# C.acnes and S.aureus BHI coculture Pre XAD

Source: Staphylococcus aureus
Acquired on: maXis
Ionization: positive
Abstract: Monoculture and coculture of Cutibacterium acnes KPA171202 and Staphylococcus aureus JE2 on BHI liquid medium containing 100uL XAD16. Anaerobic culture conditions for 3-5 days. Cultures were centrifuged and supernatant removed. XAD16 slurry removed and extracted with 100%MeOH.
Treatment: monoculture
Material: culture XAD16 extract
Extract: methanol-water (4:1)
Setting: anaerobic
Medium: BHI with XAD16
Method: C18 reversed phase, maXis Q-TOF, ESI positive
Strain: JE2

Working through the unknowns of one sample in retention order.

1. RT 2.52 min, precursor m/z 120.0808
103.0554; 100 (C8H7+ (loss of NH3))
120.0811; 22 (C8H10N+ precursor)
102.0472; 11 (C8H6+•)
104.0590; 10
118.0660; 6
-> The ion is C8H10N+. A better scan would help confirm this.

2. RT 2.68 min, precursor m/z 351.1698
120.0818; 100 (C8H10N+)
177.1020; 40 (C10H13N2O+)
130.0502; 37 (C5H8NO3+)
147.0766; 25 (C5H11N2O3+)
110.0739; 8
131.0517; 7
178.1049; 7
129.1032; 6 (C6H13N2O+)
267.1291; 6
166.0867; 4 (C9H12NO2+)
103.0542; 4 (C8H7+)
175.1202; 4
121.0851; 4
158.0958; 3
-> Ion formula probably C21H23N2O3+. A better scan would help confirm this.

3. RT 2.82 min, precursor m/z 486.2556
245.1122; 100 (C8H15N5O4+•)
225.1710; 19 (C11H21N4O+)
208.0954; 12
181.0990; 12
110.0691; 11
242.1521; 11
246.1162; 10
209.0910; 10
225.1225; 9
187.1141; 9
148.0597; 8
197.1318; 8 (C15H17+)
129.1057; 8
355.1634; 8
-> Likely formula C21H35N5O8 ([M+H]+, ion C21H36N5O8+). A better scan would help confirm this.
Possible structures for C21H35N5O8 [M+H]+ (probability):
CC(C)CC(N)C(=O)NC(CCC(N)=O)C(=O)N1CCCC1C(=O)NC(CCC(=O)O)C(=O)O (in silico) 9%
CCC(C)C(N)C(=O)NC(CCC(N)=O)C(=O)N1CCCC1C(=O)NC(CCC(=O)O)C(=O)O (in silico) 6%
none of these 85%

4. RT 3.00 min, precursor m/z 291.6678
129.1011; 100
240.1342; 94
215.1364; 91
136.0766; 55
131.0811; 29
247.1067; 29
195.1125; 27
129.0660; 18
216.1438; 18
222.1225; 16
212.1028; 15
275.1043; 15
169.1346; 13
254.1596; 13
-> Formula: undetermined. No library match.

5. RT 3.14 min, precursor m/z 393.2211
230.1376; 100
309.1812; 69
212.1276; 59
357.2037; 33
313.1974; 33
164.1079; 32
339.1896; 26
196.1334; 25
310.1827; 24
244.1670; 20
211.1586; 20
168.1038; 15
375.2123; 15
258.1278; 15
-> Precursor loses H2O to 375.2123, 3 H2O to 339.1896. Low-mass fragments fit 164.1079 C10H14NO+. Formula: undetermined. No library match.

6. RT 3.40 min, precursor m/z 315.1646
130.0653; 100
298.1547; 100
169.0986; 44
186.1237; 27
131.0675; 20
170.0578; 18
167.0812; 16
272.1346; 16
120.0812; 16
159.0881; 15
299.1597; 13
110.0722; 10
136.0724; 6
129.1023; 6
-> Low-mass fragments fit 130.0653 C9H8N+, 129.1023 C6H13N2O+, 120.0812 C8H10N+. Possible markers: 130.0653 (indole methylene), 120.0812 (phenylalanine immonium). Formula: undetermined. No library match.

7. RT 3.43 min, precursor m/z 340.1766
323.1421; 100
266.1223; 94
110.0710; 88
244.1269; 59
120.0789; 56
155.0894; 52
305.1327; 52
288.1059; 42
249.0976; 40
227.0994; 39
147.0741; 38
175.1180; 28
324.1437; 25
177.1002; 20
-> Low-mass fragments fit 110.0710 C5H8N3+. Possible markers: 110.0710 (histidine immonium). Formula: undetermined. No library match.

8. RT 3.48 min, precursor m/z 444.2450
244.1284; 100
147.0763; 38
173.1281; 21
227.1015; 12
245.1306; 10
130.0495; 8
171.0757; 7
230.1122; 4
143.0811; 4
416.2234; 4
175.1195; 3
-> Likely formula C19H33N5O7 ([M+H]+, ion C19H34N5O7+).

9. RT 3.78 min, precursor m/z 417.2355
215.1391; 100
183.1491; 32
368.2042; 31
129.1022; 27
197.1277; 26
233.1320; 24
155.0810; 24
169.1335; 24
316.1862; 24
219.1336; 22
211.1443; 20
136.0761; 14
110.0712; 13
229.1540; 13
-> Low-mass fragments fit 136.0761 C8H10NO+, 110.0712 C5H8N3+. Formula: undetermined. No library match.

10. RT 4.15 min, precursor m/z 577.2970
229.1540; 100
136.0758; 100 (C8H10NO+)
286.1759; 63 (C13H24N3O4+)
223.1551; 59
155.0817; 56 (C7H11N2O2+)
181.0975; 52 (C9H13N2O2+)
211.1441; 48 (C11H19N2O2+)
183.1491; 46 (C10H19N2O+)
127.0866; 46 (C6H11N2O+)
251.1497; 35
292.1291; 32 (C14H18N3O4+)
175.0909; 30
171.0763; 22 (C7H11N2O3+)
203.0851; 21 (C16H11+)
-> Likely formula C27H40N6O8 ([M+H]+, ion C27H41N6O8+). Likely class: Polypeptides. A better scan would help confirm this.

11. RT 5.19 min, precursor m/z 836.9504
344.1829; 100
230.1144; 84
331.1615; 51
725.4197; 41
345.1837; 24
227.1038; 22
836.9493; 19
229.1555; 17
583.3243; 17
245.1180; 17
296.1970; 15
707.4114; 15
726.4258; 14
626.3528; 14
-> Formula: undetermined. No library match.

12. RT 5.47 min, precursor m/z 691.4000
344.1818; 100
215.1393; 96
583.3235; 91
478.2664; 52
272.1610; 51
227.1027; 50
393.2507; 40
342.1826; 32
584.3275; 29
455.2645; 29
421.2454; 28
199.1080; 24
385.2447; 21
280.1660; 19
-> Formula: undetermined. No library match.

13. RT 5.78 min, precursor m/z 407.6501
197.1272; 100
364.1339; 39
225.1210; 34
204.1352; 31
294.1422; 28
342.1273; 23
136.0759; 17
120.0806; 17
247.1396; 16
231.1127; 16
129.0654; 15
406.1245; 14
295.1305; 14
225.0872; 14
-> Low-mass fragments fit 136.0759 C8H10NO+, 129.0654 C5H9N2O2+, 120.0806 C8H10N+. Possible markers: 136.0759 (tyrosine immonium), 120.0806 (phenylalanine immonium). Formula: undetermined. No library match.

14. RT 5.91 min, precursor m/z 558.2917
229.1540; 100
183.0764; 51 (C8H11N2O3+)
130.0651; 27 (C9H8N+)
155.0822; 22 (C7H11N2O2+)
230.1570; 19
183.1498; 15 (C10H19N2O+)
302.1498; 13 (C16H20N3O3+)
184.0791; 11
116.0715; 9 (C5H10NO2+)
484.2300; 6
330.1456; 6 (C17H20N3O4+)
187.1052; 5
556.2751; 5
156.0814; 5 (C11H10N+)
-> Likely formula C28H39N5O7 ([M+H]+, ion C28H40N5O7+).

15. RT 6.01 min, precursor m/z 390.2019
120.0813; 100 (C8H10N+)
231.1116; 36
186.0897; 19
197.1252; 14
232.1128; 11
132.1054; 11
279.1299; 7
202.1063; 7
209.1293; 7 (C11H17N2O2+)
140.0711; 6 (C7H10NO2+)
233.1304; 6
295.1388; 5
289.1313; 5
211.1382; 5
-> Ion formula probably C20H28N3O5+.

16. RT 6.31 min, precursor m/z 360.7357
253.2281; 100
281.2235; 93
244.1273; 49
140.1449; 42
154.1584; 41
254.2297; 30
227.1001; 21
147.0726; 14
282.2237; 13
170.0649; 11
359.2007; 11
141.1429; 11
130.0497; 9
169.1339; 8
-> Low-mass fragments fit 130.0497 C5H8NO3+. Formula: undetermined. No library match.

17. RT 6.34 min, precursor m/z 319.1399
178.0608; 100 (C8H8N3O2+)
206.0561; 49 (C9H8N3O3+)
205.0700; 36
273.1332; 21
128.1057; 17
158.1195; 17
255.1181; 14
274.1388; 10
202.1059; 10
187.0586; 10
254.1048; 9
237.1151; 8
142.0293; 8
179.0649; 8
-> Likely formula C15H18N4O4 ([M+H]+, ion C15H19N4O4+). Likely class: Carboxylic acids and derivatives. A better scan would help confirm this.

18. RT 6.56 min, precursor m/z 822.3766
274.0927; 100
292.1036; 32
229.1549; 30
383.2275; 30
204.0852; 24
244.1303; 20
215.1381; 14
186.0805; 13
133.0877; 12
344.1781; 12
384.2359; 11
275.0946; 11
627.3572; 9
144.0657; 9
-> Low-mass fragments fit 144.0657 C6H10NO3+. Formula: undetermined. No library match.

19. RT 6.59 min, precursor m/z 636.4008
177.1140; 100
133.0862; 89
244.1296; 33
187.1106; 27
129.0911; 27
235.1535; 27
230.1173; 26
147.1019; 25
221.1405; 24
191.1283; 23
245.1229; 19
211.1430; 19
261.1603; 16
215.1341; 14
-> Low-mass fragments fit 147.1019 C7H15O3+, 133.0862 C6H13O3+, 129.0911 C7H13O2+. Possible markers: 133.0862 (polyethylene glycol unit). Formula: undetermined. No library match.

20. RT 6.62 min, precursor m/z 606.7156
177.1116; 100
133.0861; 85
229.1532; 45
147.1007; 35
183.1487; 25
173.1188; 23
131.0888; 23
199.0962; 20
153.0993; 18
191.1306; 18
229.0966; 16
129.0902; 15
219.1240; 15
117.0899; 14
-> Low-mass fragments fit 133.0861 C6H13O3+. Possible markers: 133.0861 (polyethylene glycol unit). Formula: undetermined. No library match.

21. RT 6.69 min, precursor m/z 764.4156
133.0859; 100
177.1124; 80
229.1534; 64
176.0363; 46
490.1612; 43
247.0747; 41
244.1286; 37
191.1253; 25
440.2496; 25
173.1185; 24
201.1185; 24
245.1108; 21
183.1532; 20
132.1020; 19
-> Low-mass fragments fit 133.0859 C6H13O3+, 132.1020 C6H14NO2+. Possible markers: 133.0859 (polyethylene glycol unit). Formula: undetermined. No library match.

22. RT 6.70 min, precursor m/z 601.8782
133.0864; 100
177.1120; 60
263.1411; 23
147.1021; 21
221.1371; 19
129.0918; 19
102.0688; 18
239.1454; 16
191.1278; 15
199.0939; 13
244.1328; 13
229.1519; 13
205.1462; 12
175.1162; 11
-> Low-mass fragments fit 147.1021 C7H15O3+, 133.0864 C6H13O3+, 129.0918 C7H13O2+. Possible markers: 133.0864 (polyethylene glycol unit). Formula: undetermined. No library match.

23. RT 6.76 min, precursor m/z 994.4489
376.1879; 100
261.1239; 80 (C14H17N2O3+)
619.2664; 59
233.1286; 35 (C13H17N2O2+)
506.1895; 35
359.1200; 28
994.4542; 26 (C47H64N9O15+ precursor)
489.2708; 25
377.1904; 22
620.2746; 19
574.2603; 18
591.2747; 17
879.3856; 16
262.1321; 16 (C14H18N2O3+•)
-> Ion formula probably C47H64N9O15+.

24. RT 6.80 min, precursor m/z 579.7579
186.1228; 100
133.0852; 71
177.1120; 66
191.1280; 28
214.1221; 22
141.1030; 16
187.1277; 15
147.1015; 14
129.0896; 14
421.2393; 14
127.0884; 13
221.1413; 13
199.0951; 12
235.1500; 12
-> Low-mass fragments fit 141.1030 C7H13N2O+. Formula: undetermined. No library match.

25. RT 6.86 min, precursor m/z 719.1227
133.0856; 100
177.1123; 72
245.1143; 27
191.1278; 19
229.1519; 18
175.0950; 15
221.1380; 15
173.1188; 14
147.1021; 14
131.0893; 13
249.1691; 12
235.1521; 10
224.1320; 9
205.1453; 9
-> Low-mass fragments fit 147.1021 C7H15O3+. Formula: undetermined. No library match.

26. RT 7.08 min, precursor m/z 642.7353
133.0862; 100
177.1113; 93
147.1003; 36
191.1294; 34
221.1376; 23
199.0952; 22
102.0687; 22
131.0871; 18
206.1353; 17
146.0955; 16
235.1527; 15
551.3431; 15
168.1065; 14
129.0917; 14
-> Low-mass fragments fit 133.0862 C6H13O3+, 129.0917 C7H13O2+. Possible markers: 133.0862 (polyethylene glycol unit). Formula: undetermined. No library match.

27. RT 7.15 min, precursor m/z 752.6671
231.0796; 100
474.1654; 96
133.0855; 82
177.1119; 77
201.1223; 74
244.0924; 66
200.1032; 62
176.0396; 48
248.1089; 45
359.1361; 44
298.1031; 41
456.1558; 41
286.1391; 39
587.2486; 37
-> Formula: undetermined. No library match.

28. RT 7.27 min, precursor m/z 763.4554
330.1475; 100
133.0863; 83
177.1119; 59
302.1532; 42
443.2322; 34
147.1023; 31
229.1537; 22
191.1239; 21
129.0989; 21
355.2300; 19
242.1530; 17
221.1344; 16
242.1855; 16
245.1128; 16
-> Low-mass fragments fit 147.1023 C7H15O3+, 133.0863 C6H13O3+. Possible markers: 133.0863 (polyethylene glycol unit). Formula: undetermined. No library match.

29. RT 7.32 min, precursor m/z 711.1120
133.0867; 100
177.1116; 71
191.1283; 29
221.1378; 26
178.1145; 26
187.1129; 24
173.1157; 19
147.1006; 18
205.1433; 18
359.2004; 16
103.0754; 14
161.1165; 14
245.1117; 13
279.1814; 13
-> Low-mass fragments fit 133.0867 C6H13O3+, 103.0754 C5H11O2+. Possible markers: 133.0867 (polyethylene glycol unit). Formula: undetermined. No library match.
